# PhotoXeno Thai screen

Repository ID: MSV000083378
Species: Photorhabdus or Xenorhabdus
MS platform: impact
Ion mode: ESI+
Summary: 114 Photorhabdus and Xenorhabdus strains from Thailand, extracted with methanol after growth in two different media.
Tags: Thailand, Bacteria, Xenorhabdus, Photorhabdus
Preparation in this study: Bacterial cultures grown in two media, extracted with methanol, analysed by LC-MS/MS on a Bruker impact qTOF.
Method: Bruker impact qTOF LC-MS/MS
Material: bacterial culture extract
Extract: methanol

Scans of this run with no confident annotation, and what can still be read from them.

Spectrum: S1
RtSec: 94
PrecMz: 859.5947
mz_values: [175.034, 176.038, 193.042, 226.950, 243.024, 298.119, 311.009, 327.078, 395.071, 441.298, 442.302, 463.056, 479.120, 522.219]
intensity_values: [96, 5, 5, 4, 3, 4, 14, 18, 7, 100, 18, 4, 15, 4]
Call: Ion formula C52H84NaO8+; adduct and structure open. A better scan would help confirm this. Confidence 0.91.
Ranked candidates for C26H42O4 [2M+Na]+: Diisononyl phthalate, CC(C)CCCCCCOC(=O)c1ccccc1C(=O)OCCCCCCC(C)C, p=0.29; Dinonyl phthalate, CCCCCCCCCOC(=O)c1ccccc1C(=O)OCCCCCCCCC, p=0.05; bis(2-ethylheptyl) benzene-1,2-dicarboxylate, CCCCCC(CC)COC(=O)c1ccccc1C(=O)OCC(CC)CCCCC, p=0.04; bis(2,6-dimethylheptyl) benzene-1,2-dicarboxylate, CC(C)CCCC(C)COC(=O)c1ccccc1C(=O)OCC(C)CCCC(C)C, p=0.04; Di(2,6-dimethyl-4-heptyl) phthalate, CC(C)CC(CC(C)C)OC(=O)c1ccccc1C(=O)OC(CC(C)C)CC(C)C, p=0.03; something else, p=0.55

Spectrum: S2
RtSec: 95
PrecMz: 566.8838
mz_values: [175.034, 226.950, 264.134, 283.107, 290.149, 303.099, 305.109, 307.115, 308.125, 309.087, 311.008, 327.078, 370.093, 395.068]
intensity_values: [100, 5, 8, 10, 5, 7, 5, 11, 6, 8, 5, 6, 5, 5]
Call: Likely inorganic or metal-containing ion. A better scan would help confirm this. Confidence 0.67.

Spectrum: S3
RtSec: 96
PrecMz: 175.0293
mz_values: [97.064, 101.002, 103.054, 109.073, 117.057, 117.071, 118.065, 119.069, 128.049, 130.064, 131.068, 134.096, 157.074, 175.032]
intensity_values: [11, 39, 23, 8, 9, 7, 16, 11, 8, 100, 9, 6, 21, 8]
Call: No confident match or formula.

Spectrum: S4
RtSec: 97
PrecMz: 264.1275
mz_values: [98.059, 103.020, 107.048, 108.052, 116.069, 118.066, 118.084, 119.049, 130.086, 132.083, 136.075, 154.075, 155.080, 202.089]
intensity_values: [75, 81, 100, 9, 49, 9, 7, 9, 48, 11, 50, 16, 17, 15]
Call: Fragments with one fitting formula: 118.084 C5H12NO2+, 116.069 C5H10NO2+.

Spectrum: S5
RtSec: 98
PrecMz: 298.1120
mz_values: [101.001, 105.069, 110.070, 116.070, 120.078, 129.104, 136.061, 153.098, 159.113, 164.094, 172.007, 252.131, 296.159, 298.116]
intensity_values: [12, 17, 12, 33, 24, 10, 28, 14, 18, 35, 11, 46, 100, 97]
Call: Precursor loses C6H10O5 to 136.061. Ion formula C11H16N5O5+; adduct and structure open. A better scan would help confirm this.

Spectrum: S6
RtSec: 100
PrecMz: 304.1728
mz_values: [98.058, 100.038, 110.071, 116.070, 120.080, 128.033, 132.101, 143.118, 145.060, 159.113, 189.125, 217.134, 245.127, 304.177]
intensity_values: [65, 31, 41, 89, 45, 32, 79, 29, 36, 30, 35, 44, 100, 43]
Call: Fragments with one fitting formula: 116.070 C5H10NO2+.

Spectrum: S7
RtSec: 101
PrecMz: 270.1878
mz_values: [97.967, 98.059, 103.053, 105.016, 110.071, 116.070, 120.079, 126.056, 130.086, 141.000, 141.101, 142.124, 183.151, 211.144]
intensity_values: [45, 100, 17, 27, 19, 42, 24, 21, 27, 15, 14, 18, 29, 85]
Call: Likely formula C12H23N5O2 ([M+H]+, ion C12H24N5O2+). Class: Carboxylic acids and derivatives. A better scan would help confirm this. Confidence 0.84.
Ranked candidates for C12H23N5O2 [M+H]+: cyclo(L-Leu-Arg), CC(C)CC1NC(=O)C(CCCNC(=N)N)NC1=O, p=0.49; CCC(C)C1NC(=O)C(CCCNC(=N)N)NC1=O (in silico), p=0.04; something else, p=0.47

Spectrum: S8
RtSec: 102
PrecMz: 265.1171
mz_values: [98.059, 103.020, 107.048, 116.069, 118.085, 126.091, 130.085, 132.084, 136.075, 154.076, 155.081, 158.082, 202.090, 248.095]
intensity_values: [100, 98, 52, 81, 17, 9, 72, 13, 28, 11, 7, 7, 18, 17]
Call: Precursor loses C5H7NO3 to 136.075. Ion formula probably C10H21N2O4S+. A better scan would help confirm this. Confidence 0.54.

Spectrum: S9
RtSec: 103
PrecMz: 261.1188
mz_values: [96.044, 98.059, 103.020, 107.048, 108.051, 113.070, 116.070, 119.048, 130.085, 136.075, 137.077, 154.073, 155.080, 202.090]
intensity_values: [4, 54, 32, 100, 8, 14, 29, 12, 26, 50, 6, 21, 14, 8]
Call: Fragments: 136.075 C8H10NO+, 116.070 C5H10NO2+, 107.048 C7H7O+, 98.059 C5H8NO+. Likely cyclo(tyrosyl-prolyl), O=C1NC(Cc2ccc(O)cc2)C(=O)N2CCCC12 or a close isomer (C14H16N2O3, [M+H]+). Class: Carboxylic acids and derivatives. Confidence 0.83.
Ranked candidates for C14H16N2O3 [M+H]+: cyclo(tyrosyl-prolyl), O=C1NC(Cc2ccc(O)cc2)C(=O)N2CCCC12, p=0.83; O=C1NC2CCCN(C2=O)C1Cc1ccc(O)cc1, p=0.04; something else, p=0.13

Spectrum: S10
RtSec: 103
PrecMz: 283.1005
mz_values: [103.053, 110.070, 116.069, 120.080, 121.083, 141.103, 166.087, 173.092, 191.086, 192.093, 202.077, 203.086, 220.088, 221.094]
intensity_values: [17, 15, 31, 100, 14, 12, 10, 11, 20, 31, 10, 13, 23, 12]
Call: Likely cyclo(tyrosyl-prolyl), O=C1NC(Cc2ccc(O)cc2)C(=O)N2CCCC12 or a close isomer (C14H16N2O3, [M+Na]+). Class: Carboxylic acids and derivatives. This ion alone may not settle the call. Confidence 0.77.

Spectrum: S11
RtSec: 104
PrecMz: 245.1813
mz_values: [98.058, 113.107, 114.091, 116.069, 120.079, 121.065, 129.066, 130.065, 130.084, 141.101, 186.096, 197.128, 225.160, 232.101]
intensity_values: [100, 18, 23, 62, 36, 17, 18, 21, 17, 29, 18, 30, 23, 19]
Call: Fragments with one fitting formula: 113.107 C6H13N2+.

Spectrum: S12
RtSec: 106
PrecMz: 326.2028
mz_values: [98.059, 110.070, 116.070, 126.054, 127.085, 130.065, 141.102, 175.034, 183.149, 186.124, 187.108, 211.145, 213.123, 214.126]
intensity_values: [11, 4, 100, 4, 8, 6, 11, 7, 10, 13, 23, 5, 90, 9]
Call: [M+H]+ of C16H27N3O4; a weak lead is Ile-Pro-Pro, CCC(C)C(N)C(=O)N1CCCC1C(=O)N1CCCC1C(=O)O or something close to it. Class: Polypeptides. Confidence 0.52.
Ranked candidates for C16H27N3O4 [M+H]+: Ile-Pro-Pro, CCC(C)C(N)C(=O)N1CCCC1C(=O)N1CCCC1C(=O)O, p=0.38; Leu-Pro-Pro, CC(C)CC(N)C(=O)N1CCCC1C(=O)N1CCCC1C(=O)O, p=0.30; something else, p=0.32

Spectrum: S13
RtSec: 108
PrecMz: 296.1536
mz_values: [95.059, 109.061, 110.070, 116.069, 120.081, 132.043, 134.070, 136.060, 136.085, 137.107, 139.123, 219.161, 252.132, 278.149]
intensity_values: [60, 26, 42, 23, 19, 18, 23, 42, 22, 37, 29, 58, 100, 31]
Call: Fragments with one fitting formula: 139.123 C8H15N2+, 116.069 C5H10NO2+.

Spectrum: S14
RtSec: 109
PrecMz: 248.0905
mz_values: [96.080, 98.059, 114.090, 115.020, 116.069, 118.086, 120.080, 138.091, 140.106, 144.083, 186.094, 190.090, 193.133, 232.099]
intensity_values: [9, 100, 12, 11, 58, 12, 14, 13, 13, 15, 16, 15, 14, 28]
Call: Fragments with one fitting formula: 118.086 C5H12NO2+, 116.069 C5H10NO2+. Ranked ion formulas (unconfirmed): C13H14NO4+ (63% of fragment height).

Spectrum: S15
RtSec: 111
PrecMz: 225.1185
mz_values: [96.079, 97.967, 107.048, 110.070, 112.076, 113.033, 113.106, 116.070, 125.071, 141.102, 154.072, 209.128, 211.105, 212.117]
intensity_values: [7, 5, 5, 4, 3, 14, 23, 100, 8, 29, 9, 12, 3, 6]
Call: Fragments with one fitting formula: 116.070 C5H10NO2+, 113.106 C6H13N2+.

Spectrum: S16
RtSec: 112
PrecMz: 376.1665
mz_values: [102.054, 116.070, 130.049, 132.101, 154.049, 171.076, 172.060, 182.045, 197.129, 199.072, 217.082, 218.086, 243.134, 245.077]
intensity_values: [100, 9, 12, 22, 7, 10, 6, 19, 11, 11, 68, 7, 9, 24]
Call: Fragment formulas: 182.045 C8H8NO4+, 132.101 C6H14NO2+, 130.049 C5H8NO3+, 102.054 C4H8NO2+. Likely formula C15H25N3O8 ([M+H]+, ion C15H26N3O8+). Class: Polypeptides. Confidence 0.96.
Ranked candidates for C15H25N3O8 [M+H]+: Asp-Glu-Ile, CCC(C)C(NC(=O)C(CCC(=O)O)NC(=O)C(N)CC(=O)O)C(=O)O, p=0.07; Asp-Glu-Leu, CC(C)CC(NC(=O)C(CCC(=O)O)NC(=O)C(N)CC(=O)O)C(=O)O, p=0.06; something else, p=0.87

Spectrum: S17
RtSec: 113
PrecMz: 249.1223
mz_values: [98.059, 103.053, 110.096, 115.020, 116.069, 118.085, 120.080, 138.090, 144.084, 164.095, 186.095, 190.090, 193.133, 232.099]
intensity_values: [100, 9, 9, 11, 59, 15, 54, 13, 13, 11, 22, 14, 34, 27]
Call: Precursor loses C5H7NO3 to 120.080. Ion formula probably C13H17N2O3+. A better scan would help confirm this. Confidence 0.70.

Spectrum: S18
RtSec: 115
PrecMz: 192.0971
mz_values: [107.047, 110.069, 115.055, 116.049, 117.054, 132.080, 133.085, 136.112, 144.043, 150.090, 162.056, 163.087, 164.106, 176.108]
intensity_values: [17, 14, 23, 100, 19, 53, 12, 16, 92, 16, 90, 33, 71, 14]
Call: No confident match or formula.

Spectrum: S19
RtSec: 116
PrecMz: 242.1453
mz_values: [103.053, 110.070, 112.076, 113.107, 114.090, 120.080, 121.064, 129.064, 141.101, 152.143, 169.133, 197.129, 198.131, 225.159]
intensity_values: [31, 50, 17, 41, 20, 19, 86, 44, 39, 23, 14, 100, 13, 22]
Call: Ion formula probably C11H20N3O3+. A better scan would help confirm this. Confidence 0.72.

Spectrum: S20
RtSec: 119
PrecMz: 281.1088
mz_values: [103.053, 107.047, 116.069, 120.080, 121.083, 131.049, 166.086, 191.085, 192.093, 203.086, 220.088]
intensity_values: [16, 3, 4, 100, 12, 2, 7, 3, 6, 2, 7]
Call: Main product ions: 166.086 C9H12NO2+, 120.080 C8H10N+, 103.053 C8H7+. Tentatively beta-aspartyl-phenylalanine, NC(CC(=O)NC(Cc1ccccc1)C(=O)O)C(=O)O (C13H16N2O5, [M+H]+). Confidence 0.53.
Ranked candidates for C13H16N2O5 [M+H]+: beta-aspartyl-phenylalanine, NC(CC(=O)NC(Cc1ccccc1)C(=O)O)C(=O)O, p=0.53; Asp-Phe, NC(CC(=O)O)C(=O)NC(Cc1ccccc1)C(=O)O, p=0.06; something else, p=0.41

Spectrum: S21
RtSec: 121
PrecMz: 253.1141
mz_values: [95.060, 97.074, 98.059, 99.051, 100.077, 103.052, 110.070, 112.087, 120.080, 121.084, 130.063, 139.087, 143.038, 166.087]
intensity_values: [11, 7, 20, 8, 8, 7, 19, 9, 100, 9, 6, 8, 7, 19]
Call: [M+H]+ of C12H16N2O4; a weak lead is Ser-phe, NC(CO)C(=O)NC(Cc1ccccc1)C(=O)O or something close to it. Class: Carboxylic acids and derivatives. A better scan would help confirm this. Confidence 0.57.
Ranked candidates for C12H16N2O4 [M+H]+: Ser-phe, NC(CO)C(=O)NC(Cc1ccccc1)C(=O)O, p=0.57; something else, p=0.43

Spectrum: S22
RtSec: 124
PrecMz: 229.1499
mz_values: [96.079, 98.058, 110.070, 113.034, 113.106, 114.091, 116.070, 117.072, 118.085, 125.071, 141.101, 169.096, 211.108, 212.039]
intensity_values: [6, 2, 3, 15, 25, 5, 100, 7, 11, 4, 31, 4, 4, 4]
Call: Fragments with one fitting formula: 118.085 C5H12NO2+.

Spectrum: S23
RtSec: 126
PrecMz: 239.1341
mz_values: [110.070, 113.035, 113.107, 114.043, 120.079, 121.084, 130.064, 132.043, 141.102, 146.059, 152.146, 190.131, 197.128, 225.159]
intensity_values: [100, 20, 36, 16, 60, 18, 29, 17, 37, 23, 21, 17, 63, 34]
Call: Fragments with one fitting formula: 113.107 C6H13N2+.

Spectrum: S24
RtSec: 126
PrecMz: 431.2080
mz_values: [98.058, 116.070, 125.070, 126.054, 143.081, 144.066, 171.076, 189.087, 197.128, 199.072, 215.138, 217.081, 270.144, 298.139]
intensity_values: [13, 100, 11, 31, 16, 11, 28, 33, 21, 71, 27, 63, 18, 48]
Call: Main product ions: 217.081 C8H13N2O5+, 199.072 C8H11N2O4+, 116.070 C5H10NO2+. Likely formula C18H30N4O8 ([M+H]+, ion C18H31N4O8+). Confidence 0.85.

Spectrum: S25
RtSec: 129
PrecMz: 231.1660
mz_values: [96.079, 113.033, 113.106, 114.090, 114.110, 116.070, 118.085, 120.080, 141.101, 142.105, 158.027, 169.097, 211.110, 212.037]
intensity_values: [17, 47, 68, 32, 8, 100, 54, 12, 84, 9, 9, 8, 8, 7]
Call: Not annotated.

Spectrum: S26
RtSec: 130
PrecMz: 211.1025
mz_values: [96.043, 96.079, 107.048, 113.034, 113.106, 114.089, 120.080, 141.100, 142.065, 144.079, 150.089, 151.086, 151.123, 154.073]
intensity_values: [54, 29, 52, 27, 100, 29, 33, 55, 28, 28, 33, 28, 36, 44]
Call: Fragments with one fitting formula: 151.123 C9H15N2+, 113.106 C6H13N2+.

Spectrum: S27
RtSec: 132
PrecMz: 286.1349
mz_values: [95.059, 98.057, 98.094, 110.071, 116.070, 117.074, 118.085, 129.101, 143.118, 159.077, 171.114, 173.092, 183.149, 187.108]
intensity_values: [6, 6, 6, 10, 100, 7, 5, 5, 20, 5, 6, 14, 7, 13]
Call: Fragments with one fitting formula: 116.070 C5H10NO2+, 98.094 C6H12N+.

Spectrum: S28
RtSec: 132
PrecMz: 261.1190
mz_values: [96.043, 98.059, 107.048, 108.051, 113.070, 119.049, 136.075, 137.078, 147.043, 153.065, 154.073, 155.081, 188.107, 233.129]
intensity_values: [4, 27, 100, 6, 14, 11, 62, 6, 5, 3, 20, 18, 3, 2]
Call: Assigned ions: 155.081 C7H11N2O2+, 136.075 C8H10NO+, 107.048 C7H7O+, 98.059 C5H8NO+. Likely cyclo(tyrosyl-prolyl), O=C1NC(Cc2ccc(O)cc2)C(=O)N2CCCC12 or a close isomer (C14H16N2O3, [M+H]+). Class: Carboxylic acids and derivatives. Confidence 0.87.
Ranked candidates for C14H16N2O3 [M+H]+: cyclo(tyrosyl-prolyl), O=C1NC(Cc2ccc(O)cc2)C(=O)N2CCCC12, p=0.87; O=C1NC2CCCN(C2=O)C1Cc1ccc(O)cc1, p=0.04; something else, p=0.09

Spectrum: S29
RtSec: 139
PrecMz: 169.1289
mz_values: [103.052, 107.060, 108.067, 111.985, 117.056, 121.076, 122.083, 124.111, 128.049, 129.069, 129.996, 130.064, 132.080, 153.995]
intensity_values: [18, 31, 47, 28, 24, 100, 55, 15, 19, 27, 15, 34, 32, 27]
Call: No confident match or formula.
